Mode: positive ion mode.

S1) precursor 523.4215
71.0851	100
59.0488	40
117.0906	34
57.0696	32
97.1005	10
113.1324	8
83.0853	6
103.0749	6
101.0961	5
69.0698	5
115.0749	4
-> Tentative composition C28H59O8+. Class: Organooxygen compounds. Confidence 0.73. RT 631 s.
Peak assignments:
  117.0906: C6H13O2+
  115.0749: C6H11O2+
  113.1324: C8H17+
  103.0749: C5H11O2+
  101.0961: C6H13O+
  97.1005: C7H13+
  83.0853: C6H11+
  71.0851: C5H11+
  69.0698: C5H9+
  59.0488: C3H7O+
  57.0696: C4H9+

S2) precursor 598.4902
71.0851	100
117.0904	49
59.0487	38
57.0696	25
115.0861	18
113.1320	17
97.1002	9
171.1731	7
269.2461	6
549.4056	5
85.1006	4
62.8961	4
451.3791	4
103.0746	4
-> C31H68NO9+; most likely C31H64O9 as [M+NH4]+. No structure assigned. Class: Organooxygen compounds. Confidence 0.88. RT 644 s.
Peak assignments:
  269.2461: C17H33O2+
  171.1731: C11H23O+
  117.0904: C6H13O2+
  113.1320: C8H17+
  103.0746: C5H11O2+
  97.1002: C7H13+
  85.1006: C6H13+
  71.0851: C5H11+
  59.0487: C3H7O+
  57.0696: C4H9+

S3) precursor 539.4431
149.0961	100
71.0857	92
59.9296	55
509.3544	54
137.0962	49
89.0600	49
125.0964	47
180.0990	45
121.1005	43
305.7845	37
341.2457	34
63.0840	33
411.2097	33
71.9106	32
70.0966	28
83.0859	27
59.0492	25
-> By mass alone: 149.0961 C10H13O+, 137.0962 C9H13O+, 121.1005 C9H13+, 89.0600 C4H9O2+, 83.0859 C6H11+, 71.0857 C5H11+, 59.0492 C3H7O+. RT 647 s.

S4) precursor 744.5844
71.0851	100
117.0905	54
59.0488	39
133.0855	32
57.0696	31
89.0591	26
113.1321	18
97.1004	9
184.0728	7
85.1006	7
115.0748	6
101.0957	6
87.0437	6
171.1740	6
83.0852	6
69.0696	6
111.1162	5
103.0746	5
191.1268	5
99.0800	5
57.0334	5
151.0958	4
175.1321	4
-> Tentative composition C38H82NO12+. Confidence 0.70. RT 650 s.
Peak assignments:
  191.1268: C9H19O4+
  175.1321: C9H19O3+
  171.1740: C11H23O+
  151.0958: C6H15O4+
  133.0855: C6H13O3+
  117.0905: C6H13O2+
  115.0748: C6H11O2+
  113.1321: C8H17+
  111.1162: C8H15+
  103.0746: C5H11O2+
  101.0957: C6H13O+
  99.0800: C6H11O+
  97.1004: C7H13+
  89.0591: C4H9O2+
  87.0437: C4H7O2+
  85.1006: C6H13+
  83.0852: C6H11+
  71.0851: C5H11+
  69.0696: C5H9+
  59.0488: C3H7O+
  57.0696: C4H9+
  57.0334: C3H5O+

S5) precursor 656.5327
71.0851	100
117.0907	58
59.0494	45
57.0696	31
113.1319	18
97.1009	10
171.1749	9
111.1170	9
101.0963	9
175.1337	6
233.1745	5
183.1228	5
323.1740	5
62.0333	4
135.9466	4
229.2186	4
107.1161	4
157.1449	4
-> C34H74NO10+; most likely C34H70O10 as [M+NH4]+. No structure assigned. Class: Organooxygen compounds. Confidence 0.82. RT 653 s.
Peak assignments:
  233.1745: C12H25O4+
  117.0907: C6H13O2+
  113.1319: C8H17+
  111.1170: C8H15+
  101.0963: C6H13O+
  97.1009: C7H13+
  71.0851: C5H11+
  59.0494: C3H7O+
  57.0696: C4H9+

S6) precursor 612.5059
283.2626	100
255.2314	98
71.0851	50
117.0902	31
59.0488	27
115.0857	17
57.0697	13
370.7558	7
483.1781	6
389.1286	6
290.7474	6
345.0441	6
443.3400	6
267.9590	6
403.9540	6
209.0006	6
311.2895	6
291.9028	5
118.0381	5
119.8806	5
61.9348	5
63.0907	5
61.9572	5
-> C32H70NO9+; most likely C32H66O9 as [M+NH4]+. No structure assigned. Class: Organooxygen compounds. This scan alone may not settle the call. Confidence 0.91. RT 654 s.
Possible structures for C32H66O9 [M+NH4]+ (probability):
  0.17 CCCCCCCCOCC(C)OCC(C)OCC(C)OCC(C)OCC(C)OCC(C)OCC(C)OCC(C)O (in silico)
  0.83 something else
Peak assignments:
  283.2626: C18H35O2+
  255.2314: C16H31O2+
  117.0902: C6H13O2+
  71.0851: C5H11+
  59.0488: C3H7O+
  57.0697: C4H9+

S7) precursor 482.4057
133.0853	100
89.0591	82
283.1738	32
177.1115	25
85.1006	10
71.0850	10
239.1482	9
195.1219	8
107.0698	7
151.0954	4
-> C25H56NO7+; most likely C25H52O7 as [M+NH4]+. No structure assigned. Class: Organooxygen compounds. Confidence 0.88. RT 661 s.
Possible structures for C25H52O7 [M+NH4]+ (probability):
  0.27 CCCCCCCCCCCCCOCCOCCOCCOCCOCCOCCO
  0.08 CCCCCCCCCCCC(C)OCCOCCOCCOCCOCCOCCO (in silico)
  0.65 something else
Peak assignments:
  283.1738: C12H27O7+ loss of C13H29N
  239.1482: C10H23O6+
  195.1219: C8H19O5+
  151.0954: C6H15O4+
  107.0698: C4H11O3+
  85.1006: C6H13+
  71.0850: C5H11+

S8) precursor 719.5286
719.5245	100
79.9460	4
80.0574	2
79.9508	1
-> Tentative composition C37H76NaO11+. Another ion of the same compound would help confirm this. RT 664 s.

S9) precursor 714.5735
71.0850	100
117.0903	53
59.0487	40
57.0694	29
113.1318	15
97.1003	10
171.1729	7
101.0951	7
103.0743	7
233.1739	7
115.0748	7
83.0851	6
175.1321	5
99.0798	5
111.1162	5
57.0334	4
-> C37H80NO11+; most likely C37H76O11 as [M+NH4]+. No structure assigned. Class: Organooxygen compounds. Confidence 0.74. RT 664 s.
Peak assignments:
  233.1739: C12H25O4+
  175.1321: C9H19O3+
  171.1729: C11H23O+
  117.0903: C6H13O2+
  115.0748: C6H11O2+
  113.1318: C8H17+
  111.1162: C8H15+
  103.0743: C5H11O2+
  101.0951: C6H13O+
  99.0798: C6H11O+
  97.1003: C7H13+
  83.0851: C6H11+
  71.0850: C5H11+
  59.0487: C3H7O+
  57.0694: C4H9+
  57.0334: C3H5O+

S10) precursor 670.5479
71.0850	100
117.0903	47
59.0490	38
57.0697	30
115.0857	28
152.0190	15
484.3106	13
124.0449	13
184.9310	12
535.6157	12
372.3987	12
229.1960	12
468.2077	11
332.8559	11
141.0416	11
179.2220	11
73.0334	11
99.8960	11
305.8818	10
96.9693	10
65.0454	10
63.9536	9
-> C35H76NO10+; most likely C35H72O10 as [M+NH4]+. No structure assigned. Class: Organooxygen compounds. This scan alone may not settle the call. Confidence 0.78. RT 667 s.
Peak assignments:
  152.0190: C3H6NO6+
  117.0903: C6H13O2+
  71.0850: C5H11+
  59.0490: C3H7O+
  57.0697: C4H9+

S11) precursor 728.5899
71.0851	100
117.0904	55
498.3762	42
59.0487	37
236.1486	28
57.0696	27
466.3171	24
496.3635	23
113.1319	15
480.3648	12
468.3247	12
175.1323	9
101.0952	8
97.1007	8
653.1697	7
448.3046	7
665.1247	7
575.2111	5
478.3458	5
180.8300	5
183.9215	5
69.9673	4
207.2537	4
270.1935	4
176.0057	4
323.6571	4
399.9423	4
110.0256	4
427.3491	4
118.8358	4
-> Composition C38H82NO11+; not identified further. Class: Organooxygen compounds. This scan alone may not settle the call. Confidence 0.93. RT 676 s.
Peak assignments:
  236.1486: C10H22NO5+
  175.1323: C9H19O3+
  117.0904: C6H13O2+
  113.1319: C8H17+
  101.0952: C6H13O+
  97.1007: C7H13+
  71.0851: C5H11+
  59.0487: C3H7O+
  57.0696: C4H9+

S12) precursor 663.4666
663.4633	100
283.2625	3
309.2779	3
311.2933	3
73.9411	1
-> C33H68NaO11+; most likely C33H68O11 as [M+Na]+. No structure assigned. Another ion of the same compound would help confirm this. Confidence 0.71. RT 683 s.
Peak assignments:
  663.4633: C33H68NaO11+ precursor
  311.2933: C20H39O2+
  309.2779: C20H37O2+
  283.2625: C18H35O2+

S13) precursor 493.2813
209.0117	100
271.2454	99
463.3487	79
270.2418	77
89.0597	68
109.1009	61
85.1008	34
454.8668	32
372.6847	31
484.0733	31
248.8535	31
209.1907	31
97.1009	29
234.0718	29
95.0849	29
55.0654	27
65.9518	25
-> Composition C22H46NaO8S+; not identified further. This scan alone may not settle the call. RT 698 s.

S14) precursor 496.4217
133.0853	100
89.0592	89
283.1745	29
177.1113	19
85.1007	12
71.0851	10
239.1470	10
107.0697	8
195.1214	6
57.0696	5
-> C26H58NO7+; most likely C26H54O7 as [M+NH4]+. No structure assigned. Confidence 0.89. RT 702 s.
Possible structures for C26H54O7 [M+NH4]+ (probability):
  0.30 3,6,9,12,15,18-Hexaoxadotriacontan-1-ol, CCCCCCCCCCCCCCOCCOCCOCCOCCOCCOCCO
  0.07 CCCCCCCCCCCCC(C)OCCOCCOCCOCCOCCOCCO (in silico)
  0.63 something else
Peak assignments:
  283.1745: C12H27O7+
  239.1470: C10H23O6+
  195.1214: C8H19O5+
  107.0697: C4H11O3+
  85.1007: C6H13+
  71.0851: C5H11+
  57.0696: C4H9+

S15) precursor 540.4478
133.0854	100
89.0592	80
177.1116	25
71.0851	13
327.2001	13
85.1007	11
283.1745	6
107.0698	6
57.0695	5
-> [M+NH4]+ of C28H58O8; a weak lead is CCCCCCCCCCCCCCOCCOCCOCCOCCOCCOCCOCCO or something close to it. Class: Organooxygen compounds. Confidence 0.58. RT 702 s.
Possible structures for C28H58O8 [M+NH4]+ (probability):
  0.58 CCCCCCCCCCCCCCOCCOCCOCCOCCOCCOCCOCCO
  0.42 something else
Peak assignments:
  327.2001: C14H31O8+
  283.1745: C12H27O7+
  107.0698: C4H11O3+
  85.1007: C6H13+
  71.0851: C5H11+
  57.0695: C4H9+

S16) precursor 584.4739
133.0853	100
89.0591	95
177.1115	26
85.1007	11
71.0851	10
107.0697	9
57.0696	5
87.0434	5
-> [M+NH4]+ of C30H62O9; a weak lead is CCCCCCCCCCCCCCOCCOCCOCCOCCOCCOCCOCCOCCO or something close to it. Class: Organooxygen compounds. Confidence 0.63. RT 707 s.
Possible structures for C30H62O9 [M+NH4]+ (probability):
  0.63 CCCCCCCCCCCCCCOCCOCCOCCOCCOCCOCCOCCOCCO
  0.37 something else
Peak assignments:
  177.1115: C8H17O4+
  133.0853: C6H13O3+
  107.0697: C4H11O3+
  89.0591: C4H9O2+
  87.0434: C4H7O2+
  85.1007: C6H13+
  71.0851: C5H11+
  57.0696: C4H9+

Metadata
Source given for the study: environmental samples
MS platform: LTQ Orbitrap Elite
This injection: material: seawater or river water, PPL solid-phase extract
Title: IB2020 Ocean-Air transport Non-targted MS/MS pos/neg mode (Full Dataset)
